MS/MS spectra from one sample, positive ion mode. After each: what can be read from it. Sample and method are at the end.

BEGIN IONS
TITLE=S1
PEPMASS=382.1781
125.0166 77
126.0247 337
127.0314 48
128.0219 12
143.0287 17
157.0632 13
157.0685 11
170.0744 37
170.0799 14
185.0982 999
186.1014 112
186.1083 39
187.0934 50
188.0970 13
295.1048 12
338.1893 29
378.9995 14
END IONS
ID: Ranked ion formulas (unconfirmed): C18H28N3O4S+ 0.79. Top candidate: [M+H]+ of C18H27N3O4S. tR 408 s. CE 15.

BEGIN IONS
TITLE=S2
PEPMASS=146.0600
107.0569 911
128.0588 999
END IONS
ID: Best ion formula, uncertain: C9H8NO+. A better scan would help confirm this. Some main peaks are unassigned, so the spectrum may be mixed. tR 417 s. CE 15.

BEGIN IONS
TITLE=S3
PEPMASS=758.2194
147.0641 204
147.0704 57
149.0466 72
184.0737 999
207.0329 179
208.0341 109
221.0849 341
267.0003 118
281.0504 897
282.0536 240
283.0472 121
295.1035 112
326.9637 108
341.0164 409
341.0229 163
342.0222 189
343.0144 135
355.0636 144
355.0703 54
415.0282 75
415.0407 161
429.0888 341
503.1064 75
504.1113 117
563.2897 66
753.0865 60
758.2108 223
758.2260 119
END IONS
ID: Likely siloxane background ion. tR 420 s. CE 15.

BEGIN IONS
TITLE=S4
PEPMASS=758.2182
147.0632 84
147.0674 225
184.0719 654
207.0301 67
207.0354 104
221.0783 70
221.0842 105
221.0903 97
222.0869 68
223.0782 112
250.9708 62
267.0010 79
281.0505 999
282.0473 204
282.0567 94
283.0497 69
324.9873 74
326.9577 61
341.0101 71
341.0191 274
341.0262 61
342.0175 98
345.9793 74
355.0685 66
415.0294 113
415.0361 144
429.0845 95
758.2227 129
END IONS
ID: Likely siloxane background ion. A better scan would help confirm this. tR 437 s. CE 15.

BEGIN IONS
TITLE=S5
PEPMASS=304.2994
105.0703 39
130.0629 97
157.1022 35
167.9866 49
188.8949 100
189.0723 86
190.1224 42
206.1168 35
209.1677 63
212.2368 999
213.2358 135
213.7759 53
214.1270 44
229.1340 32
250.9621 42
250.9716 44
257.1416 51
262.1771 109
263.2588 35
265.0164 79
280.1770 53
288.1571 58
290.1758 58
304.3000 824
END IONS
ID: Tentatively Benzododecinium, CCCCCCCCCCCC[N+](C)(C)Cc1ccccc1 or a related isomer (C21H38N, [M]+). A better scan would help confirm this. tR 451 s. CE 15.
Possible structures for C21H38N [M]+ (probability): Benzododecinium, CCCCCCCCCCCC[N+](C)(C)Cc1ccccc1, p=52%; other, p=48%
Fragment ions: 212.2368 C14H30N+; 304.3000 precursor

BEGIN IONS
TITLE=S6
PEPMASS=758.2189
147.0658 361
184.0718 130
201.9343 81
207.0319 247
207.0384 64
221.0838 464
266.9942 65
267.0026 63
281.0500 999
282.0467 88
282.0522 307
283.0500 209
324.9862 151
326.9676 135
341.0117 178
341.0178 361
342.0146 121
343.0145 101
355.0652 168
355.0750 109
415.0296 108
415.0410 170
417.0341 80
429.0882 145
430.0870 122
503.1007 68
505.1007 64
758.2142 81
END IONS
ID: Likely siloxane background ion. tR 468 s. CE 15.

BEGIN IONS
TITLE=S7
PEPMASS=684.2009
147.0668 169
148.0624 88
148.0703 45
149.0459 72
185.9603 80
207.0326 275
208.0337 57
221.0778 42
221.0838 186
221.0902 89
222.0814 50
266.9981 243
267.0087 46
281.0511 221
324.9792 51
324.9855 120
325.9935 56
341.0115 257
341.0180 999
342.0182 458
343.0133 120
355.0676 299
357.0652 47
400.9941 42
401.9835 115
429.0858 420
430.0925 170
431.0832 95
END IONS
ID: Low-mass fragments fit 149.0459 C6H5N4O+, 148.0624 C6H6N5+, 147.0668 C7H7N4+. tR 473 s. CE 15.

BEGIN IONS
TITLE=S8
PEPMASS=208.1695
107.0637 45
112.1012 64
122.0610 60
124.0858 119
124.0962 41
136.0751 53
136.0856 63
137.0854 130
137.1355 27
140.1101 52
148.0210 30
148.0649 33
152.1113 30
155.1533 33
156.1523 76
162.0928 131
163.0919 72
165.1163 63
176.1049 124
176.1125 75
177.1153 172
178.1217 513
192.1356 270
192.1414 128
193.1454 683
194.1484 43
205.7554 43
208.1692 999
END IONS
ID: Best ion formula, uncertain: C13H22NO+. A better scan would help confirm this. tR 476 s. CE 15.

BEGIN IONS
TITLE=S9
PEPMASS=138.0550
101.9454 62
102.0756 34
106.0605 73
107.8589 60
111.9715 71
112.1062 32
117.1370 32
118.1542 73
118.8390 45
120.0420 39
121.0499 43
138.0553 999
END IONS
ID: Composition C7H8NO2+; not identified further. A better scan would help confirm this. tR 483 s. CE 15.

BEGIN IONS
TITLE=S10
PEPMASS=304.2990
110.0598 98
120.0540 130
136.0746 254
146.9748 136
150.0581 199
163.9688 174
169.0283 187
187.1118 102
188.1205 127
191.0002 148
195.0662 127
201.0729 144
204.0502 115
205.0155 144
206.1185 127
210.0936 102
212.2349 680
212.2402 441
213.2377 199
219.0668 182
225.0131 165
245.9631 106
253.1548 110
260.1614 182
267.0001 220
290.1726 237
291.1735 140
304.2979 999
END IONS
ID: Best ion formula, uncertain: C21H38N+. A better scan would help confirm this. Some main peaks are unassigned, so the spectrum may be mixed. tR 485 s. CE 15.

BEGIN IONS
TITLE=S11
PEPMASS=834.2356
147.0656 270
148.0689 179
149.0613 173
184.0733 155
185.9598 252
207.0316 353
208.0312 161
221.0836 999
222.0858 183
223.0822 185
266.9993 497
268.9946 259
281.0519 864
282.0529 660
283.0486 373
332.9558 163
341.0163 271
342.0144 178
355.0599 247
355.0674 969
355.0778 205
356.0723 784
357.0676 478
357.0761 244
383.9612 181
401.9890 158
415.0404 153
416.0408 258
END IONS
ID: Low-mass fragments fit 147.0656 C6H11O4+. tR 485 s. CE 15.

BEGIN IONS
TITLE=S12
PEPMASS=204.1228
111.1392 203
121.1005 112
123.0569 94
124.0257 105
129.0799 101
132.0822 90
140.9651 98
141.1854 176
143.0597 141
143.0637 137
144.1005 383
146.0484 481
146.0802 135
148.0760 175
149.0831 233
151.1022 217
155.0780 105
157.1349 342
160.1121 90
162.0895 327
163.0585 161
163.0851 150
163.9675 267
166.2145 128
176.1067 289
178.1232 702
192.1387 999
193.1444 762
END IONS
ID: Best ion formula, uncertain: C9H18NO4+. A better scan would help confirm this. Some main peaks are unassigned, so the spectrum may be mixed. tR 495 s. CE 15.

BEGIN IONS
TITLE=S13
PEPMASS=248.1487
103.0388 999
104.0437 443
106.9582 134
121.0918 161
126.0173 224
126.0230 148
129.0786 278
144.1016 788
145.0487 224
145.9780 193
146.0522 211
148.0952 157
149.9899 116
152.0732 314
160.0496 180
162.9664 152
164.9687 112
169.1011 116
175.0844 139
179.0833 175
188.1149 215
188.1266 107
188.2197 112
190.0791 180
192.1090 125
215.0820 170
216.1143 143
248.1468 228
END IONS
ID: Best ion formula, uncertain: C11H22NO5+. A better scan would help confirm this. Some main peaks are unassigned, so the spectrum may be mixed. tR 500 s. CE 15.

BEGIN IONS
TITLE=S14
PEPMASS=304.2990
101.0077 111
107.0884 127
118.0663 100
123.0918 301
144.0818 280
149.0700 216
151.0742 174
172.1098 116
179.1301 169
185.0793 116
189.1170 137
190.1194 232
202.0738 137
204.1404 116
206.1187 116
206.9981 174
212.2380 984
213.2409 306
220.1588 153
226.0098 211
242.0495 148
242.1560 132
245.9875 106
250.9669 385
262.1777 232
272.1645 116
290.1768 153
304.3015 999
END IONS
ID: Tentatively Benzododecinium, CCCCCCCCCCCC[N+](C)(C)Cc1ccccc1 or a related isomer (C21H38N, [M]+). Some main peaks are unassigned, so the spectrum may be mixed. tR 501 s. CE 15.

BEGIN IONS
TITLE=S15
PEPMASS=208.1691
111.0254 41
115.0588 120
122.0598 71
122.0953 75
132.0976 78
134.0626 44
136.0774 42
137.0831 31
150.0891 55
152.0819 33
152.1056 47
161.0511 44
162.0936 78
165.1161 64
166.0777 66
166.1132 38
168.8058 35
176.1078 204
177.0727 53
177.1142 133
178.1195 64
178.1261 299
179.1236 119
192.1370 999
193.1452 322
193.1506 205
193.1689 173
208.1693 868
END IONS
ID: Best ion formula, uncertain: C13H22NO+. A better scan would help confirm this. tR 502 s. CE 15.

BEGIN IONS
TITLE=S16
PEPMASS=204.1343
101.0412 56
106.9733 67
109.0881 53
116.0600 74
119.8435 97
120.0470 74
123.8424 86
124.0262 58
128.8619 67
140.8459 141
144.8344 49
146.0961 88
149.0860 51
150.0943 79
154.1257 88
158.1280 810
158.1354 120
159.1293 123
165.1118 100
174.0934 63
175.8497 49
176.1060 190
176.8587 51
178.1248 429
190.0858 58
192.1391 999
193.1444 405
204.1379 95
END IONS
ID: Composition C8H18N3O3+; not identified further. A better scan would help confirm this. Some main peaks are unassigned, so the spectrum may be mixed. tR 511 s. CE 15.

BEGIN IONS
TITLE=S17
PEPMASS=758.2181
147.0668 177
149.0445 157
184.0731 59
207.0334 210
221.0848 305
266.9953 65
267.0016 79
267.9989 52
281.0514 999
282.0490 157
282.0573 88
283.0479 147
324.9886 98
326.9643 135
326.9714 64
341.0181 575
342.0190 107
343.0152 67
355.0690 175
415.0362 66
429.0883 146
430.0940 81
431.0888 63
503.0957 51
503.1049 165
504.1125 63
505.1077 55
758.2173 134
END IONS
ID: Low-mass fragments fit 149.0445 C5H9O5+, 147.0668 C7H7N4+. tR 515 s. CE 15.

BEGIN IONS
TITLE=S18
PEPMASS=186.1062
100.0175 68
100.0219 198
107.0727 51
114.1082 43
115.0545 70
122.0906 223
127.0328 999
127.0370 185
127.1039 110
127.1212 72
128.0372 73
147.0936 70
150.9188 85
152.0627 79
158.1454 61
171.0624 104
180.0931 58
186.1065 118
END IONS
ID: Mass differences fit C3H9N to 127.0328, CH2O2 + H2O to 122.0906. Low-mass fragments fit 115.0545 C9H7+. tR 523 s. CE 15.

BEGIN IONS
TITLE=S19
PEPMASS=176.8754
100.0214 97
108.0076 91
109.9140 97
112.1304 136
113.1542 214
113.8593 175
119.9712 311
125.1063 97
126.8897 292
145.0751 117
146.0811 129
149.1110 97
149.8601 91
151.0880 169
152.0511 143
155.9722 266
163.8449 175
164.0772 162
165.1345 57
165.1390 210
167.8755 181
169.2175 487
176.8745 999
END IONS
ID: Unknown. tR 535 s. CE 15.

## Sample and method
Acquired on: Waters SYNAPT G2-S
